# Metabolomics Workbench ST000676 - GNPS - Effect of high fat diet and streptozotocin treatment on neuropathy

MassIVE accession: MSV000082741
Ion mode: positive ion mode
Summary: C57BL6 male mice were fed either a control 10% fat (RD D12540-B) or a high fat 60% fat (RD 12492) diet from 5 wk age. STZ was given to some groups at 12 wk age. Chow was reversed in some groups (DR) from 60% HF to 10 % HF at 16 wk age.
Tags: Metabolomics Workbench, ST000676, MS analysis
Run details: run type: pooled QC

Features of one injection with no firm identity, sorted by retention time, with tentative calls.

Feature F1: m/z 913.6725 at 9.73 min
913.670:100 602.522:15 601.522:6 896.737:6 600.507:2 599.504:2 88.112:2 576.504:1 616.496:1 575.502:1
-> Best ion formula, uncertain: C57H94KO6+.
Assigned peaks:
- 913.670 = precursor
- 602.522 = C41H71K+•
- 601.522 = C39H69O4+
- 600.507 = C41H69K+•
- 599.504 = C39H67O4+

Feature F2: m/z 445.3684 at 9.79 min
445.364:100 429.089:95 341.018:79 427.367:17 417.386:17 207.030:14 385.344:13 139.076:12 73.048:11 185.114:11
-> Reads as siloxane background ion. (p = 0.95)

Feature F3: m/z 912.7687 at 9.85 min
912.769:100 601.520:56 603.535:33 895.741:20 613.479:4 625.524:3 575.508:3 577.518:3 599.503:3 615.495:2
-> Best ion formula, uncertain: C57H102NO7+.
Assigned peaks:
- 912.769 = precursor
- 895.741 = C57H99O7+ loss of NH3
- 603.535 = C39H71O4+
- 601.520 = C39H69O4+
- 599.503 = C39H67O4+
- 577.518 = C37H69O4+

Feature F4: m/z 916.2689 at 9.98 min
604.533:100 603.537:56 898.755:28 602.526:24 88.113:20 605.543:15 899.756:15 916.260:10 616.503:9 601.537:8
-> Reads as siloxane background ion. A better scan would help confirm this. (p = 0.93)

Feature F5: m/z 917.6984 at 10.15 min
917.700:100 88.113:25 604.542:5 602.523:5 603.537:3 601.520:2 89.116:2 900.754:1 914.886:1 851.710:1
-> Ion formula C57H98KO6+; adduct and structure open. This ion alone may not settle the call.

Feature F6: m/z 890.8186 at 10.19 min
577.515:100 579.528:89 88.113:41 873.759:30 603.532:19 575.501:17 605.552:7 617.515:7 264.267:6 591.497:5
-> Ion formula C56H108NO6+; adduct and structure open. A better scan would help confirm this.

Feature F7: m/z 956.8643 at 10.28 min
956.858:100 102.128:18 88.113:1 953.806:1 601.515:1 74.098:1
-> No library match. No confident formula. Fragments with one fitting formula: 102.128 C6H16N+, 88.113 C5H14N+.

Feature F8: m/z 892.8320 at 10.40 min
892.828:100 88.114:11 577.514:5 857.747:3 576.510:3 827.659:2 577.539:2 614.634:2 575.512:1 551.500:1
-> Best ion formula, uncertain: C56H110NO6+.

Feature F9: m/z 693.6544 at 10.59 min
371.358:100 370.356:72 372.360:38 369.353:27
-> Best ion formula, uncertain: C48H85O2+.

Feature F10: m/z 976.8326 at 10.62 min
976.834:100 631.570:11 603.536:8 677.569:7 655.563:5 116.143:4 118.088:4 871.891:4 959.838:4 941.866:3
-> Best ion formula, uncertain: C63H110NO6+. Class: Glycerolipids. (p = 0.80).
Assigned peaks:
- 976.834 = precursor
- 677.569 = C42H77O6+
- 631.570 = C44H73NO+•
- 603.536 = C39H71O4+

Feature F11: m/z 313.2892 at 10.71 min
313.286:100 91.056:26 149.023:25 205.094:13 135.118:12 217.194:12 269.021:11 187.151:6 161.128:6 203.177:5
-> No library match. No confident formula. Fragments with one fitting formula: 135.118 C10H15+.

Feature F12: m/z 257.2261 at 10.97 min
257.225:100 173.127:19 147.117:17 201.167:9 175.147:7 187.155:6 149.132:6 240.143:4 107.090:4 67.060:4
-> Ion formula C19H29+; adduct and structure open. A better scan would help confirm this.

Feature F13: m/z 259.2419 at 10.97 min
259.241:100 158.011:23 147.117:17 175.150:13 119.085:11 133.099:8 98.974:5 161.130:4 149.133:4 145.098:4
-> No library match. No confident formula. Fragments with one fitting formula: 149.133 C11H17+, 147.117 C11H15+, 119.085 C9H11+.

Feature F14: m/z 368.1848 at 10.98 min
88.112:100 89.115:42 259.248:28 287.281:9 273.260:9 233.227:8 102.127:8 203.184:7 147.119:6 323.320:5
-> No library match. No confident formula. Fragments with one fitting formula: 102.127 C6H16N+, 88.112 C5H14N+.

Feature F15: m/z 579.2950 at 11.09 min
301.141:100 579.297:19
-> Ion formula C32H44NaO8+; adduct and structure open. A better scan would help confirm this. (p = 0.97).
Assigned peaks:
- 579.297 = precursor
- 301.141 = C16H22NaO4+

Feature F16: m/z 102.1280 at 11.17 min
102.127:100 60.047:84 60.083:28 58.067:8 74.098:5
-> Best ion formula, uncertain: C6H16N+. Much of the strong signal is not assigned to this ion.

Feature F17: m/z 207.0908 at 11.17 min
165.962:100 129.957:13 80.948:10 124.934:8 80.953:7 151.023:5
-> Reads as inorganic or metal-containing ion. A better scan would help confirm this. (p = 0.62)

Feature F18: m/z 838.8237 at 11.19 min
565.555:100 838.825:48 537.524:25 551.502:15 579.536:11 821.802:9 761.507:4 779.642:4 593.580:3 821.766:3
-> Best ion formula, uncertain: C53H108NO5+.
Assigned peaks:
- 838.825 = precursor
- 565.555 = C37H73O3+
- 537.524 = C35H69O3+

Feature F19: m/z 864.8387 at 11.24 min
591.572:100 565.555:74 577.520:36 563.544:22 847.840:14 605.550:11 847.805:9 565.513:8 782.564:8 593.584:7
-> Best ion formula, uncertain: C55H110NO5+.
Assigned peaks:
- 591.572 = C39H75O3+
- 565.555 = C37H73O3+

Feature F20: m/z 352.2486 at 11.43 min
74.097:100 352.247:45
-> Ion formula C20H34NO4+; adduct and structure open. A better scan would help confirm this. (p = 0.95).
Assigned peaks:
- 352.247 = precursor
- 74.097 = C4H12N+

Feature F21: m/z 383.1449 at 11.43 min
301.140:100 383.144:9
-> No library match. Tentative formulas, best first: C17H23N2O8+ (score 0.26, explains 75%).

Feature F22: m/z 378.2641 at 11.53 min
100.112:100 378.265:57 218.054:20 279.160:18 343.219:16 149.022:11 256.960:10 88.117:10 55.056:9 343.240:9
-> Best ion formula, uncertain: C22H36NO4+. A better scan would help confirm this. (p = 0.77).
Assigned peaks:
- 378.265 = precursor
- 279.160 = C16H23O4+ loss of C6H13N
- 100.112 = C6H14N+

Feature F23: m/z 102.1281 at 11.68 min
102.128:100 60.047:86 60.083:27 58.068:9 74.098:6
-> Best ion formula, uncertain: C6H16N+. Possibly formed in the source. Much of the strong signal is not assigned to this ion.

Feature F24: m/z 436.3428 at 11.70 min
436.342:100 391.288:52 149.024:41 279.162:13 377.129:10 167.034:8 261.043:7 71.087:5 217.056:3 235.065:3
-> Best ion formula, uncertain: C26H46NO4+. This ion alone may not settle the call.

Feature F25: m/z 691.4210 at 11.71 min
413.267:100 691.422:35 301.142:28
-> Best ion formula, uncertain: C40H60NaO8+. (p = 0.68).
Assigned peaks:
- 691.422 = precursor
- 413.267 = C24H38NaO4+
- 301.142 = C16H22NaO4+

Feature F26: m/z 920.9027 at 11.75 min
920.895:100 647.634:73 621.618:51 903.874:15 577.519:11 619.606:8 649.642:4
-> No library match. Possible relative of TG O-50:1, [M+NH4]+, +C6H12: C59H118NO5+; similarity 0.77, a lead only. No confident formula. Losses from the precursor: NH3 to 903.874.

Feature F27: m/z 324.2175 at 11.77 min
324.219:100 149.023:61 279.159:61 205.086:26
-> Best ion formula, uncertain: C18H30NO4+. A better scan would help confirm this. (p = 0.78).
Assigned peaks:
- 324.219 = precursor
- 279.159 = C16H23O4+ loss of C2H7N
- 149.023 = C8H5O3+

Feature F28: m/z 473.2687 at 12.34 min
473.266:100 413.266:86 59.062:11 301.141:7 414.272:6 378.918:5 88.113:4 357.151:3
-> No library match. Tentative formulas, best first: C23H41N2O6S+ (score 0.21, explains 68%).
